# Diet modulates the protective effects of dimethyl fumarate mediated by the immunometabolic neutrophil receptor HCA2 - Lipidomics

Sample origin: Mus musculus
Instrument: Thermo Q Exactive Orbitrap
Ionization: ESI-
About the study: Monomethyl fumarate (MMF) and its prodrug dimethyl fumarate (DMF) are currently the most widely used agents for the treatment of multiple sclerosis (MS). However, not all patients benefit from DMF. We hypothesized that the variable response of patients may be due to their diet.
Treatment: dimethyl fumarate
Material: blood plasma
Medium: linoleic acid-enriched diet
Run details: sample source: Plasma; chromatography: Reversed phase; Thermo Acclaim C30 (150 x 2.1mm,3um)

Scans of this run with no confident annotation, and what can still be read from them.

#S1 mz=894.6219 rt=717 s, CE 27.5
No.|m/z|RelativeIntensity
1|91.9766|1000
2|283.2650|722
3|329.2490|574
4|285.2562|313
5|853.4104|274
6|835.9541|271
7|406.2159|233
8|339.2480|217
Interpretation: Ion formula probably C50H89NO10P-.
Peak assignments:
  283.2650: C18H35O2-
  329.2490: C22H33O2-

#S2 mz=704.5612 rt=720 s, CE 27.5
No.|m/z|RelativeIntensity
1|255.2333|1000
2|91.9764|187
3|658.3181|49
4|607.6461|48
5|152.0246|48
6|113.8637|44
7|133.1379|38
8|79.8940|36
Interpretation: Likely the lipid PE O-34:0 (C39H80NO7P, [M-H]-).
Peak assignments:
  255.2333: C16H31O2-

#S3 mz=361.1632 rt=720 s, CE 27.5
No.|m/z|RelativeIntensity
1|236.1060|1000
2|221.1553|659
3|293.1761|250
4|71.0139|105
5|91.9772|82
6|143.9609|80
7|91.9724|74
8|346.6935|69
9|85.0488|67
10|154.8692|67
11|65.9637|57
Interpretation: Tentative formulas, best first: C20H25O6- 0.25. By mass alone: 71.0139 C3H3O2-.

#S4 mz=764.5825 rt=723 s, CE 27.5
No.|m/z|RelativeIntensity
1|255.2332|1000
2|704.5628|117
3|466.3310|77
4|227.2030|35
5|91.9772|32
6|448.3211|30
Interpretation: C41H83NO9P-; most likely C40H82NO7P as [M+HCOO]-. No structure assigned.
Peak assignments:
  255.2332: C16H31O2-
  466.3310: C23H49NO6P-
  704.5628: C39H79NO7P-

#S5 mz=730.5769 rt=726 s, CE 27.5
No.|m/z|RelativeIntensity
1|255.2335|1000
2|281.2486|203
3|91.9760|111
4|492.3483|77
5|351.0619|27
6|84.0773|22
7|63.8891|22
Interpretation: C41H81NO7P-; most likely C41H82NO7P as [M-H]-. No structure assigned. Class: Glycerophospholipids.
Peak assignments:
  255.2335: C16H31O2-
  281.2486: C18H33O2-
  492.3483: C25H51NO6P-

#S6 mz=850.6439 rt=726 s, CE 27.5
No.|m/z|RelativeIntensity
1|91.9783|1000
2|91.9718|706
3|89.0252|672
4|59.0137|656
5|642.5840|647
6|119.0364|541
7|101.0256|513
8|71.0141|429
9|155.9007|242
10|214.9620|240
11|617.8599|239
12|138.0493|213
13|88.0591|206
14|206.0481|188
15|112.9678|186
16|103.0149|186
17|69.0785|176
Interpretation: By mass alone: 89.0252 C3H5O3-, 71.0141 C3H3O2-, 59.0137 C2H3O2-. Possible markers: 89.0252 (lactate).

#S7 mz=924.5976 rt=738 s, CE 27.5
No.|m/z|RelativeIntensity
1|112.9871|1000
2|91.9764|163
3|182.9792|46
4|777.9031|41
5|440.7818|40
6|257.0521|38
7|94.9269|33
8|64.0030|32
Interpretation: Likely the lipid PS 42:5 (C48H84NO10P, [M+CH3COO]-).
Peak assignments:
  112.9871: C4HO4-
  182.9792: C3H3O9-

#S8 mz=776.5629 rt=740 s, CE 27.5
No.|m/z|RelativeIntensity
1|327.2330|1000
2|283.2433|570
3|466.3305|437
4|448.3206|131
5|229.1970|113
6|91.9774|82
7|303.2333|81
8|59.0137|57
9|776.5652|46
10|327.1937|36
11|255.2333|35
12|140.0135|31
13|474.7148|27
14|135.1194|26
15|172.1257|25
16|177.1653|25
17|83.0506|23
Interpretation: Tentatively the lipid PE O-40:6 (C45H80NO7P, [M-H]-).
Peak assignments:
  59.0137: C2H3O2-
  229.1970: C17H25-
  283.2433: C21H31-
  303.2333: C20H31O2-
  448.3206: C23H47NO5P-
  776.5652: precursor

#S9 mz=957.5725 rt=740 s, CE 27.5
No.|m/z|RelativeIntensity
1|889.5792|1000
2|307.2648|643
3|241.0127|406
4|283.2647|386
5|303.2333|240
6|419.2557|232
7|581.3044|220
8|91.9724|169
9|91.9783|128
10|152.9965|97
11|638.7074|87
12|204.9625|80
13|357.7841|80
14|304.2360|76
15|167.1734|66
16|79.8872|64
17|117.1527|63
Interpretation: Likely the lipid PI 38:2 (C47H87O13P, [M-H+HCOONa]-). This ion alone may not settle the call.
Peak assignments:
  283.2647: C18H35O2-

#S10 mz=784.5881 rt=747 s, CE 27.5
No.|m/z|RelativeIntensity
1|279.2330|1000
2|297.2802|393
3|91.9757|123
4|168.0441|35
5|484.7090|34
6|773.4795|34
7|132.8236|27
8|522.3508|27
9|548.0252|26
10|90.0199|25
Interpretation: C44H83NO8P-; most likely C44H84NO8P as [M-H]-. No structure assigned.
Peak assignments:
  279.2330: C18H31O2-
  297.2802: C19H37O2-

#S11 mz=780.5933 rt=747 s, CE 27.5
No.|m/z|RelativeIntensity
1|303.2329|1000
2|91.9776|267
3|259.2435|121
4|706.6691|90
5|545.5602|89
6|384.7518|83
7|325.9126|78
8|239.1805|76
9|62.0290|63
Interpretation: C45H83NO7P-; most likely C45H84NO7P as [M-H]-. No structure assigned.
Peak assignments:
  259.2435: C19H31-
  303.2329: C20H31O2-

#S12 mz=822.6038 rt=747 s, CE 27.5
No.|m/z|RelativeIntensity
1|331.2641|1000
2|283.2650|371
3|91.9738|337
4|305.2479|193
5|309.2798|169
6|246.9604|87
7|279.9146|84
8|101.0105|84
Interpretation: C47H85NO8P-; most likely C47H86NO8P as [M-H]-. No structure assigned.
Possible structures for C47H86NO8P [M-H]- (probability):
  CCCCCC=CCC=CCC=CCC=CCCCCCC(=O)OC(COC(=O)CCCCCCCCCCCCCCCCC)COP(=O)(O)OCCN(C)C, p=0.19
  CCCCCC=CCC=CCC=CCC=CCCCCCC(=O)OCC(COP(=O)(O)OCCN(C)C)OC(=O)CCCCCCCCCCCCCCCCC, p=0.10
  CCCCCC=CCC=CCC=CCCCCCCC(=O)OCC(COP(=O)(O)OCCN(C)C)OC(=O)CCCCCCCCCC=CCCCCCCCC, p=0.05
  not listed, p=0.66
Peak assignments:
  283.2650: C18H35O2-
  305.2479: C20H33O2-
  309.2798: C20H37O2-
  331.2641: C22H35O2-

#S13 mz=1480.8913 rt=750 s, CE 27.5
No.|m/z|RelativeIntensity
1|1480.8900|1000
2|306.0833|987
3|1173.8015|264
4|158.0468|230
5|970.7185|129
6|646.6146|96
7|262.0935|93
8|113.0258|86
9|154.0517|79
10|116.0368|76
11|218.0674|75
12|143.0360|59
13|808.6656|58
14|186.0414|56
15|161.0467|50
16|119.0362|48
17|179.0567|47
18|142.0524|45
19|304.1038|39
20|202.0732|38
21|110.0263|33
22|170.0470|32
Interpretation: Ion formula probably C73H130N3O27-.
Peak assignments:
  113.0258: C5H5O3-
  116.0368: C4H6NO3-
  119.0362: C4H7O4-
  142.0524: C6H8NO3-
  143.0360: C6H7O4-
  154.0517: C7H8NO3-
  158.0468: C6H8NO4-
  161.0467: C6H9O5-
  179.0567: C6H11O6-
  186.0414: C7H8NO5-
  218.0674: C8H12NO6-
  262.0935: C10H16NO7-
  306.0833: C11H16NO9-
  1480.8900: precursor

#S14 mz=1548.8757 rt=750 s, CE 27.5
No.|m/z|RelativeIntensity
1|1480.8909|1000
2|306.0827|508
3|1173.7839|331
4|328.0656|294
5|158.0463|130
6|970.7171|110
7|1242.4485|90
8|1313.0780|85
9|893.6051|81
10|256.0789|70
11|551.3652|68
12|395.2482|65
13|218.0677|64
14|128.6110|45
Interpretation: C74H131N3NaO29-; most likely C73H131N3O27 as [M-H+HCOONa]-. No structure assigned. This ion alone may not settle the call.
Peak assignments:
  158.0463: C6H8NO4-
  218.0677: C8H12NO6-

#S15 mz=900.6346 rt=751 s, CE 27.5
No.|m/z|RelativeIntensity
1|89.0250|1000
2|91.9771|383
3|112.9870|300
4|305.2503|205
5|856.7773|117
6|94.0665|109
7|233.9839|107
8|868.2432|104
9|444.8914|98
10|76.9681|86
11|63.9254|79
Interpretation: By mass alone: 94.0665 C6H8N-, 89.0250 C3H5O3-. Possible markers: 89.0250 (lactate).

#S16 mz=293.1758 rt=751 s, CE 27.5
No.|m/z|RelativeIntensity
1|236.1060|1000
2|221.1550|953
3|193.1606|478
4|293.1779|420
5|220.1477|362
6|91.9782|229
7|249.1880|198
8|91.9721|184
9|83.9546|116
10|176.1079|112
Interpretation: [M-H]- of C17H26O4; probably CC(C)(C)C1=CC(O)(CCC(=O)O)C=C(C(C)(C)C)C1=O or a near isomer.
Possible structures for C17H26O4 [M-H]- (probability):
  CC(C)(C)C1=CC(O)(CCC(=O)O)C=C(C(C)(C)C)C1=O, p=0.43
  not listed, p=0.57
Peak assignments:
  193.1606: C13H21O-
  221.1550: C14H21O2-
  249.1880: C16H25O2-
  293.1779: precursor

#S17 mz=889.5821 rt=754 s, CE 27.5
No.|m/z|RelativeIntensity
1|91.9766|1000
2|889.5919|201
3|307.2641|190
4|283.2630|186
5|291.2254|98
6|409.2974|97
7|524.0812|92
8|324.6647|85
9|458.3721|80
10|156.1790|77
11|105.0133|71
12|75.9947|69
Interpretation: Ion formula probably C47H86O13P-.
Peak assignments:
  283.2630: C18H35O2-
  307.2641: C20H35O2-
  409.2974: C24H41O5-
  889.5919: precursor

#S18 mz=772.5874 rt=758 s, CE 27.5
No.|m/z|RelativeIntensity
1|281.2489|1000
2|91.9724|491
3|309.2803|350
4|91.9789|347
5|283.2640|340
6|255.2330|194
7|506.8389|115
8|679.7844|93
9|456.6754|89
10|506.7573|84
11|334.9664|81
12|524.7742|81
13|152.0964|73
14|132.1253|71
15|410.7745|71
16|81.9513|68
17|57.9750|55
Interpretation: Likely the lipid PE 38:1 (C43H84NO8P, [M-H]-).
Peak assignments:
  255.2330: C16H31O2-
  281.2489: C18H33O2-
  283.2640: C18H35O2-
  309.2803: C20H37O2-

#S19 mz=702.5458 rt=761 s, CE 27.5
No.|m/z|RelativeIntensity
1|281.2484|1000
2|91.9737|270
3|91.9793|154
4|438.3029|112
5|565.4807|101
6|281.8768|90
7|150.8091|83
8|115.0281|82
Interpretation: C39H77NO7P-; most likely C39H78NO7P as [M-H]-. No structure assigned.
Peak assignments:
  281.2484: C18H33O2-
  438.3029: C21H45NO6P-

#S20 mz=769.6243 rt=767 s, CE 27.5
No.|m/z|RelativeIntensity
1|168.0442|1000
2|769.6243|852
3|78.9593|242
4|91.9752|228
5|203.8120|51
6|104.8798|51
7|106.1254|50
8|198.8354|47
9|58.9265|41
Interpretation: Tentatively the lipid SM 39:2;O2 (C44H87N2O6P, [M-H]-).
Peak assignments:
  78.9593: O3P-
  168.0442: C4H11NO4P-
  769.6243: precursor

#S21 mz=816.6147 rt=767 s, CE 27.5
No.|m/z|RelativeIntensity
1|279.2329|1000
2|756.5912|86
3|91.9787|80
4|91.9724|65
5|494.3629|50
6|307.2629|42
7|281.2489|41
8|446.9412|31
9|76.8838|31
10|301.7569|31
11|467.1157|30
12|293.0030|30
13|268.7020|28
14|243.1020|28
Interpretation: C45H87NO9P-; most likely C44H86NO7P as [M+HCOO]-. No structure assigned.
Peak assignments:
  279.2329: C18H31O2-
  281.2489: C18H33O2-
  307.2629: C20H35O2-
  494.3629: C25H53NO6P-
  756.5912: C43H83NO7P-

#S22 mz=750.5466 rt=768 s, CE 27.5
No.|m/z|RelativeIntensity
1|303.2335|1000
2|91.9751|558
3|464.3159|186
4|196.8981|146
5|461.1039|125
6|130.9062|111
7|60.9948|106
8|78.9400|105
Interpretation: C43H77NO7P-; most likely C43H78NO7P as [M-H]-. No structure assigned.
Peak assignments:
  303.2335: C20H31O2-
  464.3159: C23H47NO6P-
